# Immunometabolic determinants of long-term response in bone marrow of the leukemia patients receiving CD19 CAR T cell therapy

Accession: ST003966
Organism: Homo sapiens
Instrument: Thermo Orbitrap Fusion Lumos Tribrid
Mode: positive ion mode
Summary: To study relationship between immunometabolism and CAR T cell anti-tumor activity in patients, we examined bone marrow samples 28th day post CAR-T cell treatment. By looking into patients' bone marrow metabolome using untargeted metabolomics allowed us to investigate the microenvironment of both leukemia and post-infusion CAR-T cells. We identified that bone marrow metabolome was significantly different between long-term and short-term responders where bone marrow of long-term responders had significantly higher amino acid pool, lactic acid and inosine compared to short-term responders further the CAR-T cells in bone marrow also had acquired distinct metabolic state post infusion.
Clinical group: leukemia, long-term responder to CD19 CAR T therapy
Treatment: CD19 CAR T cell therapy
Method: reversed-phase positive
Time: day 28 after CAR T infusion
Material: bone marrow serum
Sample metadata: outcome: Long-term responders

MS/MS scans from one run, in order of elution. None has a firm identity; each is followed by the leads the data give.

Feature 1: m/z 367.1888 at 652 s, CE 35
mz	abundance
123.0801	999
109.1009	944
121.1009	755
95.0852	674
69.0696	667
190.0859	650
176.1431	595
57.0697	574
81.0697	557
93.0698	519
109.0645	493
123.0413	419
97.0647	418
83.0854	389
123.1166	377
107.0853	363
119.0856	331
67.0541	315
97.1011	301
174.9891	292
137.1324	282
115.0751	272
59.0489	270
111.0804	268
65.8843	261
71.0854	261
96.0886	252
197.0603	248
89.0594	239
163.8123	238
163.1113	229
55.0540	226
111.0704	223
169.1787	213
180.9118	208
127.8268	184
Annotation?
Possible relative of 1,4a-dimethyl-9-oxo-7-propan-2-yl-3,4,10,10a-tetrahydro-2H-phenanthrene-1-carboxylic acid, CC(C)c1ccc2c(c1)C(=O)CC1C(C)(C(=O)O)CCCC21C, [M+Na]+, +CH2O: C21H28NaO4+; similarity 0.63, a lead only. Small ions: 163.1113 C11H15O+, 137.1324 C10H17+, 123.1166 C9H15+, 123.0801 C8H11O+, 121.1009 C9H13+, 119.0856 C9H11+, 115.0751 C6H11O2+, 111.0804 C7H11O+, 109.1009 C8H13+, 109.0645 C7H9O+, 107.0853 C8H11+, 97.1011 C7H13+, 97.0647 C6H9O+, 95.0852 C7H11+, 93.0698 C7H9+, 89.0594 C4H9O2+, 83.0854 C6H11+, 81.0697 C6H9+, 71.0854 C5H11+, 69.0696 C5H9+, 67.0541 C5H7+, 59.0489 C3H7O+, 57.0697 C4H9+, 55.0540 C4H7+. Possible markers: 89.0594 (polyethylene glycol unit).

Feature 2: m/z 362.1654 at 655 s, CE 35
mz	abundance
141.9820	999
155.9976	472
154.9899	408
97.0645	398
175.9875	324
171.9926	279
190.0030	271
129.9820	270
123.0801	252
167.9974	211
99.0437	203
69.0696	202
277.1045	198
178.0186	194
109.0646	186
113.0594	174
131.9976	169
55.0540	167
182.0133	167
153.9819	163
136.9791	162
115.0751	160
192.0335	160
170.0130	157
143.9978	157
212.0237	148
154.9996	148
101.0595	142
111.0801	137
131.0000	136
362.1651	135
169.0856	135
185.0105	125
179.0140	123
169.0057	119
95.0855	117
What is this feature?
Small ions: 123.0801 C8H11O+, 115.0751 C6H11O2+, 113.0594 C6H9O2+, 111.0801 C7H11O+, 109.0646 C7H9O+, 101.0595 C5H9O2+, 99.0437 C5H7O2+, 97.0645 C6H9O+, 95.0855 C7H11+, 69.0696 C5H9+, 55.0540 C4H7+.

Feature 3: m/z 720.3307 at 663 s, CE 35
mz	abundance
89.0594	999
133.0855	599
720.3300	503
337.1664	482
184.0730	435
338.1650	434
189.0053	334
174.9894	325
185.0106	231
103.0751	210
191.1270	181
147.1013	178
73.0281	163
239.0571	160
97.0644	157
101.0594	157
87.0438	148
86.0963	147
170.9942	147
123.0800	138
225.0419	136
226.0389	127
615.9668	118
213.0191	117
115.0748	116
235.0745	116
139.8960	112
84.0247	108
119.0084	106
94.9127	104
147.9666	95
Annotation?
Small ions: 147.1013 C7H15O3+, 133.0855 C6H13O3+, 123.0800 C8H11O+, 115.0748 C6H11O2+, 103.0751 C5H11O2+, 101.0594 C5H9O2+, 97.0644 C6H9O+, 89.0594 C4H9O2+, 87.0438 C4H7O2+, 86.0963 C5H12N+, 73.0281 C3H5O2+. Possible markers: 133.0855 (polyethylene glycol unit), 89.0594 (polyethylene glycol unit).
